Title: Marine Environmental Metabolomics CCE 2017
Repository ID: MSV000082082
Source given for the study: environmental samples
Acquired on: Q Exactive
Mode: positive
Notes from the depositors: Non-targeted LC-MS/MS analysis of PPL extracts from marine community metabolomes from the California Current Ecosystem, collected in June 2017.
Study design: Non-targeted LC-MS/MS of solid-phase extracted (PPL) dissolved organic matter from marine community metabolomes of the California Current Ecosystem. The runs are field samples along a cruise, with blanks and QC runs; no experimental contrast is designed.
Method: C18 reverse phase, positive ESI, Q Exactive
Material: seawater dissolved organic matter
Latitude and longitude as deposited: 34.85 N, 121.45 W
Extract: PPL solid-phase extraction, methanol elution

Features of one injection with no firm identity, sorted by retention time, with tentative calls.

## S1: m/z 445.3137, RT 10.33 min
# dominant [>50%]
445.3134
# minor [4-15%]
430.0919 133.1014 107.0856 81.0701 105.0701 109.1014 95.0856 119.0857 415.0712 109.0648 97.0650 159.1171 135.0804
Low-mass fragments fit 159.1171 C12H15+, 135.0804 C9H11O+, 119.0857 C9H11+, 109.1014 C8H13+, 109.0648 C7H9O+, 107.0856 C8H11+, 105.0701 C8H9+, 97.0650 C6H9O+, 95.0856 C7H11+, 81.0701 C6H9+.

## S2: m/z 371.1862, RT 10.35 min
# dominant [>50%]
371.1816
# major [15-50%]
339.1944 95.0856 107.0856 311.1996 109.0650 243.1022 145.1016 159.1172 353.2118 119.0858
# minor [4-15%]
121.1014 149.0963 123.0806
Low-mass fragments fit 159.1172 C12H15+, 149.0963 C10H13O+, 123.0806 C8H11O+, 121.1014 C9H13+, 119.0858 C9H11+, 109.0650 C7H9O+, 107.0856 C8H11+, 95.0856 C7H11+.

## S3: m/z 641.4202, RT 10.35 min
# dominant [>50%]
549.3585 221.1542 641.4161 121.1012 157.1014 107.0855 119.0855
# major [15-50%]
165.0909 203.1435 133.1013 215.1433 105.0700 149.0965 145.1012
Low-mass fragments fit 149.0965 C10H13O+, 121.1012 C9H13+, 119.0855 C9H11+, 107.0855 C8H11+, 105.0700 C8H9+.
